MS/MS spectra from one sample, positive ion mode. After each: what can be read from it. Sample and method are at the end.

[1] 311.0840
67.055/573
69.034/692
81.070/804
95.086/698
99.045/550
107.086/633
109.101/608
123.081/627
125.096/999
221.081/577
Probably not a sample metabolite as such: calcium adduct ion, CaC16H17NO3+. A better scan would help confirm this. RT = 1.7 min

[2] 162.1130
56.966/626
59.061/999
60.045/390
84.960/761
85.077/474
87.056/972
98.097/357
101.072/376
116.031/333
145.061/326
Tentative composition C7H16NO3+. Some main peaks are unassigned, so the spectrum may be mixed. RT = 1.7 min

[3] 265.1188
81.071/707 = C6H9+
93.070/731 = C7H9+
95.050/650 = C6H7O+
99.044/999 = C5H7O2+
105.071/696 = C8H9+
109.065/557 = C7H9O+
119.086/608 = C9H11+
135.081/629
205.122/694
247.133/778
[M+H]+ of C13H16N2O4, probably Phenylacetylglutamine, NC(=O)CCC(NC(=O)Cc1ccccc1)C(=O)O. Class: Carboxylic acids and derivatives. A better scan would help confirm this. RT = 1.7 min.
Chance of each structure for C13H16N2O4 [M+H]+: Phenylacetylglutamine, NC(=O)CCC(NC(=O)Cc1ccccc1)C(=O)O, p=74% | not listed, p=26%

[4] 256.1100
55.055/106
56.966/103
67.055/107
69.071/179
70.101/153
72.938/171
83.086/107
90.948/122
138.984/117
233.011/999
Probably not a sample metabolite as such: iron adduct ion, FeC10H25O2Na+. RT = 1.7 min

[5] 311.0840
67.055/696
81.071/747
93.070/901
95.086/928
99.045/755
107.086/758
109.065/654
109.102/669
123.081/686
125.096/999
Probably not a sample metabolite as such: calcium adduct ion, CaC16H17NO3+. A better scan would help confirm this. RT = 1.7 min

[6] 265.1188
81.070/744 = C6H9+
93.070/780 = C7H9+
95.050/695 = C6H7O+
95.086/578 = C7H11+
99.045/999 = C5H7O2+
105.070/754 = C8H9+
109.065/716 = C7H9O+
119.086/665 = C9H11+
147.081/559 = C10H11O+
247.133/868
[M+H]+ of C13H16N2O4, probably Phenylacetylglutamine, NC(=O)CCC(NC(=O)Cc1ccccc1)C(=O)O. A better scan would help confirm this. RT = 1.7 min.
Chance of each structure for C13H16N2O4 [M+H]+: Phenylacetylglutamine, NC(=O)CCC(NC(=O)Cc1ccccc1)C(=O)O, p=74% | not listed, p=26%

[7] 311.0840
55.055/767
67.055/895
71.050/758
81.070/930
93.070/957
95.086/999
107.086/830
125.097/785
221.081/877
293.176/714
Probably not a sample metabolite as such: calcium adduct ion, CaC16H17NO3+. A better scan would help confirm this. RT = 1.7 min

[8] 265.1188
81.070/625 = C6H9+
93.070/905 = C7H9+
95.049/636 = C6H7O+
95.086/708 = C7H11+
99.045/999 = C5H7O2+
105.070/731 = C8H9+
109.065/577 = C7H9O+
119.086/571 = C9H11+
205.122/606
247.133/836
[M+H]+ of C13H16N2O4, probably Phenylacetylglutamine, NC(=O)CCC(NC(=O)Cc1ccccc1)C(=O)O. Class: Carboxylic acids and derivatives. A better scan would help confirm this. RT = 1.7 min.
Chance of each structure for C13H16N2O4 [M+H]+: Phenylacetylglutamine, NC(=O)CCC(NC(=O)Cc1ccccc1)C(=O)O, p=74% | not listed, p=26%

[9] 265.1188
81.070/777 = C6H9+
93.070/999 = C7H9+
95.050/734 = C6H7O+
99.045/995 = C5H7O2+
105.070/783 = C8H9+
109.065/887 = C7H9O+
119.086/644 = C9H11+
145.101/618 = C11H13+
205.122/751
247.133/863
[M+H]+ of C13H16N2O4, probably Phenylacetylglutamine, NC(=O)CCC(NC(=O)Cc1ccccc1)C(=O)O. A better scan would help confirm this. RT = 1.7 min.
Chance of each structure for C13H16N2O4 [M+H]+: Phenylacetylglutamine, NC(=O)CCC(NC(=O)Cc1ccccc1)C(=O)O, p=74% | not listed, p=26%

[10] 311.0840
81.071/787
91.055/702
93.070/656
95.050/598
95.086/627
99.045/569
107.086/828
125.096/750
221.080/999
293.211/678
Probably not a sample metabolite as such: calcium adduct ion, CaC16H17NO3+. A better scan would help confirm this. RT = 1.7 min

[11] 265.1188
81.070/734 = C6H9+
93.070/900 = C7H9+
95.050/736 = C6H7O+
95.086/660 = C7H11+
99.045/999 = C5H7O2+
105.070/616 = C8H9+
119.086/720 = C9H11+
135.081/764
145.101/550 = C11H13+
247.133/946
[M+H]+ of C13H16N2O4, probably Phenylacetylglutamine, NC(=O)CCC(NC(=O)Cc1ccccc1)C(=O)O. Class: Carboxylic acids and derivatives. A better scan would help confirm this. RT = 1.8 min.
Chance of each structure for C13H16N2O4 [M+H]+: Phenylacetylglutamine, NC(=O)CCC(NC(=O)Cc1ccccc1)C(=O)O, p=74% | not listed, p=26%

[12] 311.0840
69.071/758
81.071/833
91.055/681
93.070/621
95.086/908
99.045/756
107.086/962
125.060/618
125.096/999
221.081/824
Probably not a sample metabolite as such: calcium adduct ion, CaC16H17NO3+. A better scan would help confirm this. RT = 1.8 min

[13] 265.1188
79.055/619 = C6H7+
81.071/678 = C6H9+
93.070/878 = C7H9+
95.050/648 = C6H7O+
95.086/577 = C7H11+
99.045/999 = C5H7O2+
105.070/682 = C8H9+
109.065/689 = C7H9O+
119.086/736 = C9H11+
247.133/921
[M+H]+ of C13H16N2O4, probably Phenylacetylglutamine, NC(=O)CCC(NC(=O)Cc1ccccc1)C(=O)O. Class: Carboxylic acids and derivatives. A better scan would help confirm this. RT = 1.8 min.
Chance of each structure for C13H16N2O4 [M+H]+: Phenylacetylglutamine, NC(=O)CCC(NC(=O)Cc1ccccc1)C(=O)O, p=72% | (2-phenylacetyl) (2S)-2,5-diamino-5-oxopentanoate, NC(=O)CCC(N)C(=O)OC(=O)Cc1ccccc1, p=4% | not listed, p=24%

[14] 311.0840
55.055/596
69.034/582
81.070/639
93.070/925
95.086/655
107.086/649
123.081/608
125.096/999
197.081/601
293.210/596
Probably not a sample metabolite as such: calcium adduct ion, CaC16H17NO3+. A better scan would help confirm this. RT = 1.8 min

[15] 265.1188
81.071/702 = C6H9+
93.070/842 = C7H9+
95.050/698 = C6H7O+
95.086/615 = C7H11+
99.045/999 = C5H7O2+
105.070/648 = C8H9+
109.065/605 = C7H9O+
119.086/611 = C9H11+
121.065/606 = C8H9O+
247.133/985
[M+H]+ of C13H16N2O4, probably Phenylacetylglutamine, NC(=O)CCC(NC(=O)Cc1ccccc1)C(=O)O. Class: Carboxylic acids and derivatives. A better scan would help confirm this. RT = 1.8 min.
Chance of each structure for C13H16N2O4 [M+H]+: Phenylacetylglutamine, NC(=O)CCC(NC(=O)Cc1ccccc1)C(=O)O, p=74% | NC(=O)CCC(NC(=O)C=CC1C=CC=C1)C(=O)O (in silico), p=3% | not listed, p=23%

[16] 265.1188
81.070/717 = C6H9+
93.071/931 = C7H9+
95.050/751 = C6H7O+
95.086/826 = C7H11+
99.045/999 = C5H7O2+
105.070/709 = C8H9+
119.086/864 = C9H11+
135.081/799
205.122/649
247.133/996
[M+H]+ of C13H16N2O4, probably Phenylacetylglutamine, NC(=O)CCC(NC(=O)Cc1ccccc1)C(=O)O. Class: Carboxylic acids and derivatives. A better scan would help confirm this. RT = 1.8 min.
Chance of each structure for C13H16N2O4 [M+H]+: Phenylacetylglutamine, NC(=O)CCC(NC(=O)Cc1ccccc1)C(=O)O, p=74% | NC(=O)CCC(NC(=O)C=CC1C=CC=C1)C(=O)O (in silico), p=3% | not listed, p=23%

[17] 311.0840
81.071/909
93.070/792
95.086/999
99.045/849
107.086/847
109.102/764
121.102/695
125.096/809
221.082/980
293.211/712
Probably not a sample metabolite as such: calcium adduct ion, CaC16H17NO3+. A better scan would help confirm this. RT = 1.8 min

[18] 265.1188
81.071/645 = C6H9+
93.070/659 = C7H9+
99.045/793 = C5H7O2+
105.070/520 = C8H9+
107.086/474 = C8H11+
109.065/557 = C7H9O+
119.086/611 = C9H11+
121.065/493 = C8H9O+
205.122/492
247.133/999
Ion formula C13H17N2O4+; adduct and structure open. Class: Carboxylic acids and derivatives. A better scan would help confirm this. RT = 1.8 min

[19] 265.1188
81.070/652 = C6H9+
93.070/891 = C7H9+
95.050/667 = C6H7O+
99.045/905 = C5H7O2+
105.070/669 = C8H9+
109.065/624 = C7H9O+
119.086/703 = C9H11+
145.101/640 = C11H13+
205.123/663
247.133/999
Ion formula C13H17N2O4+; adduct and structure open. Class: Carboxylic acids and derivatives. A better scan would help confirm this. RT = 1.8 min

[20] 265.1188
81.070/693 = C6H9+
93.070/663 = C7H9+
95.050/564 = C6H7O+
95.086/596 = C7H11+
99.045/799 = C5H7O2+
105.070/677 = C8H9+
109.065/555 = C7H9O+
119.086/562 = C9H11+
121.065/508 = C8H9O+
247.133/999
Ion formula C13H17N2O4+; adduct and structure open. A better scan would help confirm this. RT = 1.8 min

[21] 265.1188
81.070/526 = C6H9+
85.065/492 = C5H9O+
93.070/698 = C7H9+
95.050/642 = C6H7O+
95.086/660 = C7H11+
99.045/834 = C5H7O2+
105.070/677 = C8H9+
109.065/580 = C7H9O+
205.123/650
247.133/999
Ion formula C13H17N2O4+; adduct and structure open. A better scan would help confirm this. RT = 1.8 min

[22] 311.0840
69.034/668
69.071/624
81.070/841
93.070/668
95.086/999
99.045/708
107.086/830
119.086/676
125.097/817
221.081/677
Probably not a sample metabolite as such: calcium adduct ion, CaC16H17NO3+. A better scan would help confirm this. RT = 1.8 min

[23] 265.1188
81.071/643 = C6H9+
93.070/780 = C7H9+
95.050/596 = C6H7O+
95.086/491 = C7H11+
99.045/653 = C5H7O2+
105.070/623 = C8H9+
109.065/496 = C7H9O+
119.086/482 = C9H11+
135.080/501
247.133/999
Ion formula C13H17N2O4+; adduct and structure open. Class: Carboxylic acids and derivatives. A better scan would help confirm this. RT = 1.8 min

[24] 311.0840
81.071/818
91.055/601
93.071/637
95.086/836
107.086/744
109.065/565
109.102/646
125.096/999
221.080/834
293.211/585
Probably not a sample metabolite as such: calcium adduct ion, CaC16H17NO3+. A better scan would help confirm this. RT = 1.8 min

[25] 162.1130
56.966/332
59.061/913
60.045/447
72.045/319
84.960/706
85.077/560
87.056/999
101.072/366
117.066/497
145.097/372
Ion formula C7H16NO3+; adduct and structure open. RT = 1.8 min

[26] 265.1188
81.071/556 = C6H9+
93.070/811 = C7H9+
95.050/628 = C6H7O+
99.045/925 = C5H7O2+
105.071/505 = C8H9+
109.065/573 = C7H9O+
119.086/696 = C9H11+
135.081/538
205.122/626
247.133/999
Ion formula C13H17N2O4+; adduct and structure open. A better scan would help confirm this. RT = 1.8 min

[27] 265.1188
81.071/601 = C6H9+
93.070/739 = C7H9+
95.050/592 = C6H7O+
95.086/687 = C7H11+
99.045/999 = C5H7O2+
105.070/594 = C8H9+
109.065/651 = C7H9O+
119.086/617 = C9H11+
145.102/601 = C11H13+
247.133/912
[M+H]+ of C13H16N2O4, probably Phenylacetylglutamine, NC(=O)CCC(NC(=O)Cc1ccccc1)C(=O)O. A better scan would help confirm this. RT = 1.9 min.
Chance of each structure for C13H16N2O4 [M+H]+: Phenylacetylglutamine, NC(=O)CCC(NC(=O)Cc1ccccc1)C(=O)O, p=73% | not listed, p=27%

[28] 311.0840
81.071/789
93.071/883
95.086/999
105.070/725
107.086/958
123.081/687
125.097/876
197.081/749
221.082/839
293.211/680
Probably not a sample metabolite as such: calcium adduct ion, CaC16H17NO3+. A better scan would help confirm this. RT = 1.9 min

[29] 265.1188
81.070/585 = C6H9+
93.070/844 = C7H9+
95.050/632 = C6H7O+
95.086/653 = C7H11+
99.045/999 = C5H7O2+
105.070/652 = C8H9+
109.065/595 = C7H9O+
119.086/585 = C9H11+
147.081/558 = C10H11O+
247.133/956
[M+H]+ of C13H16N2O4, probably Phenylacetylglutamine, NC(=O)CCC(NC(=O)Cc1ccccc1)C(=O)O. Class: Carboxylic acids and derivatives. A better scan would help confirm this. RT = 1.9 min.
Chance of each structure for C13H16N2O4 [M+H]+: Phenylacetylglutamine, NC(=O)CCC(NC(=O)Cc1ccccc1)C(=O)O, p=75% | not listed, p=25%

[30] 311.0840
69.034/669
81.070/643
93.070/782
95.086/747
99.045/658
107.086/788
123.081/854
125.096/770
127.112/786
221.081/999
Probably not a sample metabolite as such: calcium adduct ion, CaC16H17NO3+. A better scan would help confirm this. RT = 1.9 min

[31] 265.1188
81.070/641 = C6H9+
93.070/786 = C7H9+
95.050/540 = C6H7O+
95.086/619 = C7H11+
99.045/908 = C5H7O2+
105.071/612 = C8H9+
109.065/603 = C7H9O+
119.086/567 = C9H11+
135.081/552
247.133/999
Ion formula C13H17N2O4+; adduct and structure open. Class: Carboxylic acids and derivatives. A better scan would help confirm this. RT = 1.9 min

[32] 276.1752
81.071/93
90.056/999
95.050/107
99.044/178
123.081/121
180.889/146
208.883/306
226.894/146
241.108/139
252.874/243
Low-mass fragments fit 90.056 C3H8NO2+, 81.071 C6H9+. RT = 1.9 min

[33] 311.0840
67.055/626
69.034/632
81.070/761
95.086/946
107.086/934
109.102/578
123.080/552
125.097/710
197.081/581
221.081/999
Probably not a sample metabolite as such: calcium adduct ion, CaC16H17NO3+. A better scan would help confirm this. RT = 1.9 min

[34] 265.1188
81.070/684 = C6H9+
93.070/999 = C7H9+
95.050/622 = C6H7O+
99.045/816 = C5H7O2+
105.070/755 = C8H9+
109.065/559 = C7H9O+
119.086/574 = C9H11+
145.101/529 = C11H13+
205.122/665
247.133/775
[M+H]+ of C13H16N2O4, probably Phenylacetylglutamine, NC(=O)CCC(NC(=O)Cc1ccccc1)C(=O)O. Class: Carboxylic acids and derivatives. A better scan would help confirm this. RT = 1.9 min.
Chance of each structure for C13H16N2O4 [M+H]+: Phenylacetylglutamine, NC(=O)CCC(NC(=O)Cc1ccccc1)C(=O)O, p=74% | not listed, p=26%

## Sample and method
Source given for the study: chemicals
Mass spectrometer: Q Exactive Plus
Setting: Bench surface
Time: 45 min
Material: carnitine
Dose: 0.1 uM
Data set: Swabbing Project Massive Documents data
Keywords: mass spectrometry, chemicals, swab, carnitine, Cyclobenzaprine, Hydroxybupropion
